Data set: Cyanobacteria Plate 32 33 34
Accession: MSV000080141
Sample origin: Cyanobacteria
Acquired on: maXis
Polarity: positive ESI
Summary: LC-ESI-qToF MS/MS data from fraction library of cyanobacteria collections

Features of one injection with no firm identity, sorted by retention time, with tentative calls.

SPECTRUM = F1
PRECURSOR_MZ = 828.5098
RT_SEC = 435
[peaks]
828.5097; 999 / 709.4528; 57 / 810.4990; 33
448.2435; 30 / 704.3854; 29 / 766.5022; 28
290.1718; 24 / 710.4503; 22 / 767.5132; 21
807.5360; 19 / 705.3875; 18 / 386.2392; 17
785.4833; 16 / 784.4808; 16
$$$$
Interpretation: Likely formula C42H71N5O10 ([M+Na]+, ion C42H71N5NaO10+). Likely class: Peptidomimetics. Another ion of the same compound would help confirm this.
Assigned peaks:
- m/z 785.4833 C41H68N3NaO10+•
- m/z 810.4990 C42H69N5NaO9+
- m/z 828.5097 precursor

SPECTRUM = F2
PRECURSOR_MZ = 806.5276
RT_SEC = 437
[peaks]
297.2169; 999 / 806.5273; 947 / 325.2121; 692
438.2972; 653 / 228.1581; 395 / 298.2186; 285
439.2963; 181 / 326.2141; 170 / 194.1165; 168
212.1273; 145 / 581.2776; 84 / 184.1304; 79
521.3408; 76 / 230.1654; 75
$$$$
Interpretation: Likely formula C42H71N5O10 ([M+H]+, ion C42H72N5O10+). Likely class: Peptidomimetics.
Assigned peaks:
- m/z 194.1165 C11H16NO2+
- m/z 212.1273 C11H18NO3+
- m/z 297.2169 C16H29N2O3+
- m/z 325.2121 C17H29N2O4+
- m/z 521.3408 C25H49N2O9+
- m/z 581.2776 C27H41N4O10+
- m/z 806.5273 precursor

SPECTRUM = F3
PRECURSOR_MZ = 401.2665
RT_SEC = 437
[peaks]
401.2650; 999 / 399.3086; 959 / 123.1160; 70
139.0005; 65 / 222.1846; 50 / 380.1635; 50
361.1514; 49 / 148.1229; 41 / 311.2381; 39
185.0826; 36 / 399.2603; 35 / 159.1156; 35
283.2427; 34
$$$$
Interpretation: The ion is C23H38NaO4+. Another ion of the same compound would help confirm this.

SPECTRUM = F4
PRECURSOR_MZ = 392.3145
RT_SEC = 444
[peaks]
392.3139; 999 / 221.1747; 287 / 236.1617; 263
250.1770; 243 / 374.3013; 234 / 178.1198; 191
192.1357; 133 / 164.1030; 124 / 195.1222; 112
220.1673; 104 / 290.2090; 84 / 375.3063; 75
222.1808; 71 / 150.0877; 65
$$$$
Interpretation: Best ion formula, uncertain: C24H42NO3+. This scan alone may not settle the call. Some main peaks are unassigned, so the spectrum may be mixed.

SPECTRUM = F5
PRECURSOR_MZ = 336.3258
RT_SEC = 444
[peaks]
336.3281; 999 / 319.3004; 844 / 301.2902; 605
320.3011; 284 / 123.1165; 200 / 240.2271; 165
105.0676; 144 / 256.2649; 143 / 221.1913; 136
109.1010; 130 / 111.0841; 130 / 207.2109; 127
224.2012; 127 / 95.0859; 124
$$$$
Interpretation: A weak lead: FA 22:2 amide, C22H41NO, [M+H]+.
Assigned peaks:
- m/z 95.0859 C7H11+
- m/z 109.1010 C8H13+
- m/z 123.1165 C9H15+
- m/z 207.2109 C15H27+
- m/z 221.1913 C15H25O+
- m/z 224.2012 C14H26NO+
- m/z 256.2649 C16H34NO+
- m/z 301.2902 C22H37+
- m/z 319.3004 C22H39O+
- m/z 336.3281 precursor

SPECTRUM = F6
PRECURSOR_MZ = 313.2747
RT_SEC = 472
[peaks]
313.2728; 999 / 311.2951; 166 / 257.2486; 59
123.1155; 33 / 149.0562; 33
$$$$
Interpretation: Best ion formula, uncertain: C19H37O3+. This scan alone may not settle the call.

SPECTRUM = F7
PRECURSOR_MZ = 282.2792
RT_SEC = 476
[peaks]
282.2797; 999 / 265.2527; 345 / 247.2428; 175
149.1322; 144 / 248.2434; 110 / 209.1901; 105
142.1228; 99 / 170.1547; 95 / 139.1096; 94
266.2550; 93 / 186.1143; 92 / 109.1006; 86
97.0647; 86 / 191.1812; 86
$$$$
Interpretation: Probably FA 18:1 amide, C18H35NO, as [M+H]+.
Assigned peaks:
- m/z 97.0647 C6H9O+
- m/z 109.1006 C8H13+
- m/z 142.1228 C8H16NO+
- m/z 149.1322 C11H17+
- m/z 170.1547 C10H20NO+
- m/z 209.1901 C14H25O+
- m/z 247.2428 C18H31+
- m/z 265.2527 C18H33O+
- m/z 282.2797 precursor

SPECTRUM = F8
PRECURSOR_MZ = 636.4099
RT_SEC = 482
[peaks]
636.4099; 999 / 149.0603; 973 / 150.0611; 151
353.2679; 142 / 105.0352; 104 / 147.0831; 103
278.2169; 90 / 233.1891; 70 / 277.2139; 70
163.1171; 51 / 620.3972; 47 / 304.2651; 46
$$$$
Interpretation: Likely formula C35H54O9 ([M+NH4]+, ion C35H58NO9+). Likely class: Benzene and substituted derivatives.
Candidates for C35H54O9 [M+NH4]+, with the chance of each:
- CC(C)(C)CC(C)(C)c1ccc(OCCOCCOCCOCCOCCOCCOCCOC(=O)c2ccccc2)cc1 (in silico), p=0.17
- CCCCCCCCc1ccc(OCCOCCOCCOCCOCCOCCOCCOC(=O)c2ccccc2)cc1, p=0.04
- something else, p=0.79
Assigned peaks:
- m/z 149.0603 C9H9O2+
- m/z 233.1891 C16H25O+
- m/z 304.2651 C20H34NO+
- m/z 353.2679 C21H37O4+
- m/z 636.4099 precursor

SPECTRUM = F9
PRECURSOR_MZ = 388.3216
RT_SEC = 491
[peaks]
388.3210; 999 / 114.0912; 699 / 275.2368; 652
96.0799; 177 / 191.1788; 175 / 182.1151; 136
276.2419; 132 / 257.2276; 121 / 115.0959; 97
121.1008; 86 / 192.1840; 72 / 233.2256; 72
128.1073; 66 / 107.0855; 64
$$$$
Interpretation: Best ion formula, uncertain: C25H42NO2+.
Assigned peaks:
- m/z 96.0799 C6H10N+
- m/z 107.0855 C8H11+
- m/z 114.0912 C6H12NO+
- m/z 121.1008 C9H13+
- m/z 128.1073 C7H14NO+
- m/z 191.1788 C14H23+
- m/z 233.2256 C17H29+
- m/z 257.2276 C19H29+
- m/z 275.2368 C19H31O+
- m/z 388.3210 precursor

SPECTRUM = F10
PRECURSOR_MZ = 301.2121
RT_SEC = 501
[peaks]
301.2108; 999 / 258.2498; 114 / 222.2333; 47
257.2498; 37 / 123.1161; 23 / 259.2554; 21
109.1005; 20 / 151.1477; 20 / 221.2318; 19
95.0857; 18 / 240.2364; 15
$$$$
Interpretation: Small ions: 151.1477 C11H19+, 123.1161 C9H15+, 109.1005 C8H13+, 95.0857 C7H11+. No confident formula. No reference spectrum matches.

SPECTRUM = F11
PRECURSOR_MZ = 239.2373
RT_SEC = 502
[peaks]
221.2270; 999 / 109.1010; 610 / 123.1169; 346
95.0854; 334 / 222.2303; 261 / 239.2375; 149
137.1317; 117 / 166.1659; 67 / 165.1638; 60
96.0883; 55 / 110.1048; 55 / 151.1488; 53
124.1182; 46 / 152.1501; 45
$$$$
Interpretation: Likely formula C16H30O ([M+H]+, ion C16H31O+).
Assigned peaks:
- m/z 95.0854 C7H11+
- m/z 109.1010 C8H13+
- m/z 123.1169 C9H15+
- m/z 137.1317 C10H17+
- m/z 151.1488 C11H19+
- m/z 165.1638 C12H21+
- m/z 221.2270 C16H29+
- m/z 239.2375 precursor

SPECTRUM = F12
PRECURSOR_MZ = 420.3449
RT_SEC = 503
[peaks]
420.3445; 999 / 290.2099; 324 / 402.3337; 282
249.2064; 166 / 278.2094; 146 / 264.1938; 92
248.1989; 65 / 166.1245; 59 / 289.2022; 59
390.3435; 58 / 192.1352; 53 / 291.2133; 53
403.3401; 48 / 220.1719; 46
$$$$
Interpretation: Neutral losses: H2O to 402.3337. Tentative formulas, best first: C21H46N3O5+ (84% of fragment height); C24H47NNaO3+ (72% of fragment height). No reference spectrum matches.

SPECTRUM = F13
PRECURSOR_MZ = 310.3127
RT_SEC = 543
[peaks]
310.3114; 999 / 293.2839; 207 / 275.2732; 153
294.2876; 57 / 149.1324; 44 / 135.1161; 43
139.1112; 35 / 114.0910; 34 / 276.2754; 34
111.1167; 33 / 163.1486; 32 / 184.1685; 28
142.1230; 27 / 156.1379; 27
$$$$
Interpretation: A weak lead: FA 20:1 amide, C20H39NO, [M+H]+.
Assigned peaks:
- m/z 111.1167 C8H15+
- m/z 114.0910 C6H12NO+
- m/z 135.1161 C10H15+
- m/z 139.1112 C9H15O+
- m/z 142.1230 C8H16NO+
- m/z 149.1324 C11H17+
- m/z 156.1379 C9H18NO+
- m/z 163.1486 C12H19+
- m/z 184.1685 C11H22NO+
- m/z 275.2732 C20H35+
- m/z 293.2839 C20H37O+
- m/z 310.3114 precursor

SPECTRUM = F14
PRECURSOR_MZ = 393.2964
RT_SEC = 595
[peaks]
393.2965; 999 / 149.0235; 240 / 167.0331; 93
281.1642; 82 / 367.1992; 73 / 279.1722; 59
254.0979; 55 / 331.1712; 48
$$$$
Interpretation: Best ion formula, uncertain: C22H42NaO4+. This scan alone may not settle the call.

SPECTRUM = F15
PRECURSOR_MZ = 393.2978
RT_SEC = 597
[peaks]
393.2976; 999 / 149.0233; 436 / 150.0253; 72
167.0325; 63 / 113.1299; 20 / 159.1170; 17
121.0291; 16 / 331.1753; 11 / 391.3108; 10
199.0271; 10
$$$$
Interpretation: Likely formula C22H42O4 ([M+Na]+, ion C22H42NaO4+).

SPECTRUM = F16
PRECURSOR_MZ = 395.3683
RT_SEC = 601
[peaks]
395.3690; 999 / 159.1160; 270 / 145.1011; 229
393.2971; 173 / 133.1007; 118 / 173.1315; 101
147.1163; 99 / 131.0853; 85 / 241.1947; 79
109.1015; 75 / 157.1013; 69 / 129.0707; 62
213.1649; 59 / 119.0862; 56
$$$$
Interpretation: Best ion formula, uncertain: C29H47+. Likely class: Steroids and steroid derivatives.
Candidates, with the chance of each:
- Ikshusterol, CCC(CCC(C)C1CCC2C3C(O)C=C4CC(O)CCC4(C)C3CCC12C)C(C)C as [M+H-2H2O]+, p=0.19
- Stigmast-4-ene-3,6-diol, CCC(CCC(C)C1CCC2C3CC(O)C4=CC(O)CCC4(C)C3CCC12C)C(C)C as [M+H-2H2O]+, p=0.04
- CCC(CCC(C)C1CCC2C3C=CC4=CC=CCC4(C)C3CCC12C)C(C)C as [M+H]+, p=0.04
- something else, p=0.73
Assigned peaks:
- m/z 109.1015 C8H13+
- m/z 119.0862 C9H11+
- m/z 129.0707 C10H9+
- m/z 131.0853 C10H11+
- m/z 133.1007 C10H13+
- m/z 145.1011 C11H13+
- m/z 147.1163 C11H15+
- m/z 157.1013 C12H13+
- m/z 159.1160 C12H15+
- m/z 173.1315 C13H17+
- m/z 213.1649 C16H21+
- m/z 241.1947 C18H25+
- m/z 395.3690 precursor

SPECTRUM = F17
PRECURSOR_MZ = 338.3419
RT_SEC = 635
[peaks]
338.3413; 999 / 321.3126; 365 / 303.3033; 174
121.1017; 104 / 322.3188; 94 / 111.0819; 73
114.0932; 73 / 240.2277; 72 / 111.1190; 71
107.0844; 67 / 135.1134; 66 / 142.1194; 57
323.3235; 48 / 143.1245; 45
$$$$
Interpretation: The ion is C22H44NO+.

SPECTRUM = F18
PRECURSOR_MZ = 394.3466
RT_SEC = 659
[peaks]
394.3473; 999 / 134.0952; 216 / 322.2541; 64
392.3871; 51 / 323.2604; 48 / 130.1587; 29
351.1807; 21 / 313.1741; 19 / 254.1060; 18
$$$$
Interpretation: The ion is C28H44N+. This scan alone may not settle the call.

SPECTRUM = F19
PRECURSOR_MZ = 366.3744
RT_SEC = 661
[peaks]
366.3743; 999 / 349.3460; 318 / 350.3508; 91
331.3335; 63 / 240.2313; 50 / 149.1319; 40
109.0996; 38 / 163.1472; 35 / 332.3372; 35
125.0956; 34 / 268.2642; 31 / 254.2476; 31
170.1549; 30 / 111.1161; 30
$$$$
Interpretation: A weak lead: FA 24:1 amide, C24H47NO, [M+H]+.
Assigned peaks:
- m/z 111.1161 C8H15+
- m/z 125.0956 C8H13O+
- m/z 149.1319 C11H17+
- m/z 163.1472 C12H19+
- m/z 170.1549 C10H20NO+
- m/z 240.2313 C15H30NO+
- m/z 254.2476 C16H32NO+
- m/z 268.2642 C17H34NO+
- m/z 331.3335 C24H43+
- m/z 349.3460 C24H45O+
- m/z 366.3743 precursor

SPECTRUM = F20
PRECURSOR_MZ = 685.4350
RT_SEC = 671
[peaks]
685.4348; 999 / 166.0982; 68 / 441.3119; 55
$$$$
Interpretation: The ion is C42H63NaO4P+. Another ion of the same compound would help confirm this.

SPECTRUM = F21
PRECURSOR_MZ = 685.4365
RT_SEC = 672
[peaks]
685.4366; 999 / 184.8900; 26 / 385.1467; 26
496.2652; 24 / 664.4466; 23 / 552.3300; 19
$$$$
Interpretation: Best ion formula, uncertain: C42H63NaO4P+. Another ion of the same compound would help confirm this.

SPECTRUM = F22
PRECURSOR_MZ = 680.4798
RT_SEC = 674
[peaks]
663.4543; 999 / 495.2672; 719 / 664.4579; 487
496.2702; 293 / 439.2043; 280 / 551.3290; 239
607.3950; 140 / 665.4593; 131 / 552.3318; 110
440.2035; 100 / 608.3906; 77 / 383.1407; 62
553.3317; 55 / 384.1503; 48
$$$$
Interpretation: Likely Tris(2,4-di-tert-butylphenyl)phosphate, CC(C)(C)c1ccc(OP(=O)(Oc2ccc(C(C)(C)C)cc2C(C)(C)C)Oc2ccc(C(C)(C)C)cc2C(C)(C)C)c(C(C)(C)C)c1 (C42H63O4P, [M+NH4]+). Likely class: Organic phosphoric acids and derivatives.
Candidates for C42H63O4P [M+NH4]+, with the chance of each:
- Tris(2,4-di-tert-butylphenyl)phosphate, CC(C)(C)c1ccc(OP(=O)(Oc2ccc(C(C)(C)C)cc2C(C)(C)C)Oc2ccc(C(C)(C)C)cc2C(C)(C)C)c(C(C)(C)C)c1, p=0.78
- something else, p=0.22
Assigned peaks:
- m/z 383.1407 C22H24O4P+
- m/z 439.2043 C26H32O4P+
- m/z 495.2672 C30H40O4P+
- m/z 551.3290 C34H48O4P+
- m/z 663.4543 C42H64O4P+

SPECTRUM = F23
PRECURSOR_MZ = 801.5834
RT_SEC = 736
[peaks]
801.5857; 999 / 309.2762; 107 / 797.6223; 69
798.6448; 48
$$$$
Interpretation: Best ion formula, uncertain: C46H82NaO9+. Another ion of the same compound would help confirm this.

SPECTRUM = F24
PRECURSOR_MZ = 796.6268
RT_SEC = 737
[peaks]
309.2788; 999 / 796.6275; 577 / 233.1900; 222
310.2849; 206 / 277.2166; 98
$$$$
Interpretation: Likely formula C46H82O9 ([M+NH4]+, ion C46H86NO9+).
Candidates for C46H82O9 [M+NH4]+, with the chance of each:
- CCCCCCCCC=CCCCCCCCC(=O)OCCOCCOCCOCCOCCOCCOCCOc1ccc(CCCCCCCC)cc1 (in silico), p=0.22
- something else, p=0.78
Assigned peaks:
- m/z 233.1900 C16H25O+
- m/z 277.2166 C18H29O2+
- m/z 309.2788 C20H37O2+
- m/z 796.6275 precursor

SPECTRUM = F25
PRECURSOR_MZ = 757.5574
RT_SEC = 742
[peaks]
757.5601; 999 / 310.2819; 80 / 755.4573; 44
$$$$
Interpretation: The ion is C44H78NaO8+. Another ion of the same compound would help confirm this.

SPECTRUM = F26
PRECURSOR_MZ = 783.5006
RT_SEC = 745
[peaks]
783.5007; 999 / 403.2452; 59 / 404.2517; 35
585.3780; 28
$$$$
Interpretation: Best ion formula, uncertain: C44H72NaO10+.
